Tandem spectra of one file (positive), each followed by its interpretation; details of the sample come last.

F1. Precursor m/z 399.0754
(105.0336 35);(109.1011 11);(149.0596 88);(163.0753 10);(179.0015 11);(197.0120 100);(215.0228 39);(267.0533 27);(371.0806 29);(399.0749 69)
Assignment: Losses from the precursor: CO to 371.0806. Low-mass fragments fit 109.1011 C8H13+. Formula candidates: C18H15N4O5S+, score 0.30. It comes off at 5.8 min.

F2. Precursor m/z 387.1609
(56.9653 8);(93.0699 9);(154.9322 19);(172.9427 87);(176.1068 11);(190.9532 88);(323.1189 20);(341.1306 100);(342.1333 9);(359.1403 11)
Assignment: Low-mass fragments fit 93.0699 C7H9+. It comes off at 5.8 min.

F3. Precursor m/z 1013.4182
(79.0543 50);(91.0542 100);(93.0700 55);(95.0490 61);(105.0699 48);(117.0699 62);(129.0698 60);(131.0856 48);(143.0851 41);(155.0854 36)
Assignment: Low-mass fragments fit 155.0854 C12H11+, 143.0851 C11H11+, 131.0856 C10H11+, 129.0698 C10H9+, 117.0699 C9H9+, 105.0699 C8H9+, 93.0700 C7H9+, 91.0542 C7H7+, 79.0543 C6H7+. Possible markers: 91.0542 (benzyl or tropylium). It comes off at 5.7 min.

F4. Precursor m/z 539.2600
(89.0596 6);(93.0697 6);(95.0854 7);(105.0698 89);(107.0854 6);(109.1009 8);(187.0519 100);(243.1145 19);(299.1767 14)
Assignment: Low-mass fragments fit 109.1009 C8H13+, 107.0854 C8H11+, 105.0698 C8H9+, 95.0854 C7H11+, 93.0697 C7H9+, 89.0596 C4H9O2+. Formula candidates: C29H40NaO8+, score 0.08. It comes off at 5.6 min.

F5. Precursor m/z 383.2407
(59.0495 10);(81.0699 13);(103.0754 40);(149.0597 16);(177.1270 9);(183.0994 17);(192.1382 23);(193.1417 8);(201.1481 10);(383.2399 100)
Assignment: Low-mass fragments fit 103.0754 C5H11O2+, 81.0699 C6H9+, 59.0495 C3H7O+. It comes off at 5.6 min.

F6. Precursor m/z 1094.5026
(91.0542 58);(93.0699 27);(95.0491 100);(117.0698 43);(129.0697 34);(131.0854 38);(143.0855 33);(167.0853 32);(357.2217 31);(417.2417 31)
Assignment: Low-mass fragments fit 143.0855 C11H11+, 131.0854 C10H11+, 129.0697 C10H9+, 117.0698 C9H9+, 95.0491 C6H7O+, 93.0699 C7H9+, 91.0542 C7H7+. Possible markers: 91.0542 (benzyl or tropylium). It comes off at 5.8 min.

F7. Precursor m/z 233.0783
(57.0703 35) "C4H9+ (loss of C7H5NaO4)";(69.0700 12) "C5H9+ (loss of C6H5NaO4)";(81.0701 8) "C6H9+ (loss of C5H5NaO4)";(95.0853 6) "C7H11+ (loss of C4H3NaO4)";(133.1015 6);(173.1328 7);(187.1481 8);(215.0591 9);(215.1434 9);(233.0787 100) "C11H14NaO4+ (precursor)"
Assignment: Best ion formula, uncertain: C11H14NaO4+. It comes off at 5.6 min.

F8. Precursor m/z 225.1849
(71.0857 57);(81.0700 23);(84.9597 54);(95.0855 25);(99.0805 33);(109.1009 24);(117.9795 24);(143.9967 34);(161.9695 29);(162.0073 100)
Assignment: Composition C14H25O2+; not identified further. This ion alone may not settle the call. Much of the strong signal is not assigned to this ion. It comes off at 5.6 min.

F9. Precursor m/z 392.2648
(57.0703 29) "C4H9+";(71.0857 15) "C5H11+";(83.0856 19) "C6H11+";(127.1118 14) "C8H15O+";(149.0233 100) "C8H5O3+";(150.0266 15);(175.0964 21) "C8H15O4+";(201.1485 27) "C11H21O3+ (loss of C8H17NO4)";(213.1122 28) "C11H17O4+ (loss of C8H21NO3)";(357.2277 49) "C19H33O6+ (loss of H2O + NH3)"
Assignment: Best ion formula, uncertain: C19H38NO7+. It comes off at 5.6 min.

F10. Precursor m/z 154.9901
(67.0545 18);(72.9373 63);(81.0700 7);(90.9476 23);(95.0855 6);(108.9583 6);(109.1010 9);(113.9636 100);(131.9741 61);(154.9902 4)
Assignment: Likely inorganic or metal-containing ion. It comes off at 5.6 min.

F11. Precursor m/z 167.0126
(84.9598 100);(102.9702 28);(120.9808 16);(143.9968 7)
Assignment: Likely inorganic or metal-containing ion. It comes off at 5.6 min.

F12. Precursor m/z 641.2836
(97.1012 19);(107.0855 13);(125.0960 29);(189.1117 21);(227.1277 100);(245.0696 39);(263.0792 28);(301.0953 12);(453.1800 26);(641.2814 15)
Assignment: Low-mass fragments fit 125.0960 C8H13O+, 107.0855 C8H11+, 97.1012 C7H13+. It comes off at 5.6 min.

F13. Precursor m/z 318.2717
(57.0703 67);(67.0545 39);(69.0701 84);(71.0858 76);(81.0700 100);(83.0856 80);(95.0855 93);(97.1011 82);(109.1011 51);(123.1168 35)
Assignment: Low-mass fragments fit 109.1011 C8H13+, 97.1011 C7H13+, 95.0855 C7H11+, 83.0856 C6H11+, 81.0700 C6H9+, 71.0858 C5H11+, 69.0701 C5H9+, 67.0545 C5H7+, 57.0703 C4H9+. It comes off at 5.9 min.

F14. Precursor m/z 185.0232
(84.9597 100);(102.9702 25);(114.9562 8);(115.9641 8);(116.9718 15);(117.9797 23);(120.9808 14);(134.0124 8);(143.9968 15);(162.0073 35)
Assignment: Probably not a sample metabolite as such: calcium adduct ion, CaC5H9N2O3+. It comes off at 5.7 min.

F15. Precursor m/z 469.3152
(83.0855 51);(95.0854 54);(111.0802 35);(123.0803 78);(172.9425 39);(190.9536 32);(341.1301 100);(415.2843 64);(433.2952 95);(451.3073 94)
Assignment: Losses from the precursor: 2 H2O to 433.2952, 3 H2O to 415.2843. Low-mass fragments fit 123.0803 C8H11O+, 95.0854 C7H11+, 83.0855 C6H11+. It comes off at 5.8 min.

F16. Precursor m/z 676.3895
(89.0595 12) "C4H9O2+";(97.1013 20) "C7H13+";(107.0854 13) "C8H11+";(125.0962 35) "C8H13O+";(189.1122 29) "C9H17O4+";(191.1063 14) "C12H15O2+";(227.1278 100) "C12H19O4+";(397.2212 19) "C21H33O7+";(415.2334 20) "C21H35O8+";(453.2480 29) "C24H37O8+"
Assignment: Likely formula C33H54O13 ([M+NH4]+, ion C33H58NO13+). This scan alone may not settle the call. It comes off at 5.6 min.

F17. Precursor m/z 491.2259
(95.0490 5) "C6H7O+";(105.0335 79) "C7H5O+";(149.0597 64) "C9H9O2+";(150.0631 6);(197.0120 13);(267.0536 5);(334.0958 100);(335.0985 6);(371.0803 7);(475.1059 10)
Assignment: Likely formula C24H36O9 ([M+Na]+, ion C24H36NaO9+). This scan alone may not settle the call. It comes off at 5.7 min.

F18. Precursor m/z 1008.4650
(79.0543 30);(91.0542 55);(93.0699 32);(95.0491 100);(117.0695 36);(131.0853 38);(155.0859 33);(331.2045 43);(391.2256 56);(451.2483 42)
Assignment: Low-mass fragments fit 155.0859 C12H11+, 131.0853 C10H11+, 117.0695 C9H9+, 95.0491 C6H7O+, 93.0699 C7H9+, 91.0542 C7H7+, 79.0543 C6H7+. Possible markers: 91.0542 (benzyl or tropylium). It comes off at 5.7 min.

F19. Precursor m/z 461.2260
(81.0700 18) "C6H9+";(95.0855 16) "C7H11+";(109.1011 23) "C8H13+";(121.1010 15) "C9H13+";(133.1012 19) "C10H13+";(145.1011 18) "C11H13+";(201.1487 16) "C11H21O3+";(391.1459 36);(425.3041 17);(461.2267 100) "C20H39NaO8P+ (precursor)"
Assignment: Best ion formula, uncertain: C20H39NaO8P+. This ion alone may not settle the call. It comes off at 5.8 min.

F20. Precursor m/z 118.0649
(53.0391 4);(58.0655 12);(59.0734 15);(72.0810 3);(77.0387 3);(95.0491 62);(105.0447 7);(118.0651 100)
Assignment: Best ion formula, uncertain: C8H8N+. It comes off at 5.7 min.

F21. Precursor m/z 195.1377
(67.0545 38) "C5H7+ (loss of C7H12O2)";(79.0544 25) "C6H7+ (loss of C6H12O2)";(81.0700 81) "C6H9+ (loss of C6H10O2)";(89.0597 25);(93.0699 46) "C7H9+ (loss of C5H10O2)";(95.0855 28) "C7H11+ (loss of C5H8O2)";(113.9636 100);(131.9742 62);(135.0441 64);(135.1167 34) "C10H15+ (loss of C2H4O2)"
Assignment: Composition C12H19O2+; not identified further. It comes off at 5.7 min.

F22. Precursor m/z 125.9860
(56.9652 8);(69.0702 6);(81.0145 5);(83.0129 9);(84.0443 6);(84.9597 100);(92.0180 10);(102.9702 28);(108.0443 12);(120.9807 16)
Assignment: Probably not a sample metabolite as such: calcium adduct ion, CaC3H4NO2+. It comes off at 5.9 min.

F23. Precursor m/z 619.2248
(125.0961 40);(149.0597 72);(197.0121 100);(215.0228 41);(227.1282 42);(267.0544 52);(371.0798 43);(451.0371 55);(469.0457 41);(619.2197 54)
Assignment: Low-mass fragments fit 125.0961 C8H13O+. It comes off at 5.8 min.

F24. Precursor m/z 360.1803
(81.0699 8) "C6H9+";(95.0854 17) "C7H11+";(105.0334 17) "C7H5O+";(109.1013 16) "C8H13+";(149.0598 100) "C9H9O2+";(150.0634 13);(155.1064 13) "C9H15O2+";(189.1121 17) "C9H17O4+ (loss of C11H9NO)";(227.1280 14) "C12H19O4+ (loss of C8H7NO)";(325.2020 14)
Assignment: Best ion formula, uncertain: C20H26NO5+. It comes off at 5.7 min.
Ranked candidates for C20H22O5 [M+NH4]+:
- Di(propylene glycol) dibenzoate, CC(COCC(C)OC(=O)c1ccccc1)OC(=O)c1ccccc1, p=0.07
- 3-(3-benzoyloxypropoxy)propyl benzoate, O=C(OCCCOCCCOC(=O)c1ccccc1)c1ccccc1, p=0.03
- none of these, p=0.90

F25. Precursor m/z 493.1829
(81.0701 16) "C6H9+";(83.0857 8) "C6H11+";(85.0646 9) "C5H9O+";(89.0597 15) "C4H9O2+";(93.0702 7) "C7H9+";(97.1011 7) "C7H13+";(107.0852 6) "C8H11+";(109.1013 8) "C8H13+";(125.0960 7) "C8H13O+";(493.1833 100) "C26H30NaO8+ (precursor)"
Assignment: Best ion formula, uncertain: C26H30NaO8+. It comes off at 5.6 min.

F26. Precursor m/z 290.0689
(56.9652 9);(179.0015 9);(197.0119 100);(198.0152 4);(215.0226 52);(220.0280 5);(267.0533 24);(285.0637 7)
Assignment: Probably not a sample metabolite as such: calcium adduct ion, CaC13H16NO4+. It comes off at 5.8 min.

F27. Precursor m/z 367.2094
(69.0702 3) "C5H9+";(81.0700 8) "C6H9+";(93.0698 6) "C7H9+";(95.0853 6) "C7H11+";(133.1013 4) "C10H13+";(149.0598 3) "C9H9O2+";(163.0752 8) "C10H11O2+";(211.0942 11) "C9H16NaO4+ (loss of C9H16O2)";(223.0940 11) "C10H16NaO4+ (loss of C8H16O2)";(367.2090 100) "C18H32NaO6+ (precursor)"
Assignment: Likely formula C18H32O6 ([M+Na]+, ion C18H32NaO6+). This scan alone may not settle the call. It comes off at 5.7 min.

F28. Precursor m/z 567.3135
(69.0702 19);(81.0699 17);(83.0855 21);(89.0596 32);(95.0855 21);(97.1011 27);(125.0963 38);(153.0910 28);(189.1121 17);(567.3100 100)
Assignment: Low-mass fragments fit 125.0963 C8H13O+, 97.1011 C7H13+, 95.0855 C7H11+, 89.0596 C4H9O2+, 83.0855 C6H11+, 81.0699 C6H9+, 69.0702 C5H9+. Possible markers: 89.0596 (polyethylene glycol unit). Formula candidates: C30H47O10+, score 0.22. It comes off at 5.6 min.

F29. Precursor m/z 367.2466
(95.0854 31) "C7H11+";(105.0332 30) "C7H5O+";(107.0853 32) "C8H11+";(139.1121 48) "C9H15O+";(149.0593 42) "C9H9O2+";(151.1116 35) "C10H15O+";(163.0753 100) "C10H11O2+";(180.9898 33);(275.2003 52) "C18H27O2+ (loss of C3H8O3)";(367.2478 30) "C21H35O5+ (precursor)"
Assignment: Best ion formula, uncertain: C21H35O5+. This scan alone may not settle the call. It comes off at 5.6 min.

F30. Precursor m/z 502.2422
(99.0804 9) "C6H11O+";(109.1012 5) "C8H13+";(147.0441 15) "C9H7O2+";(149.0598 18) "C9H9O2+";(159.0441 100) "C10H7O2+";(160.0472 5);(211.1117 7) "C15H15O+";(239.1067 8) "C16H15O2+";(257.1174 15) "C16H17O3+";(275.1274 41) "C16H19O4+"
Assignment: Best ion formula, uncertain: C27H36NO8+. This ion alone may not settle the call. It comes off at 5.8 min.

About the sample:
Instrument: Q Exactive
Run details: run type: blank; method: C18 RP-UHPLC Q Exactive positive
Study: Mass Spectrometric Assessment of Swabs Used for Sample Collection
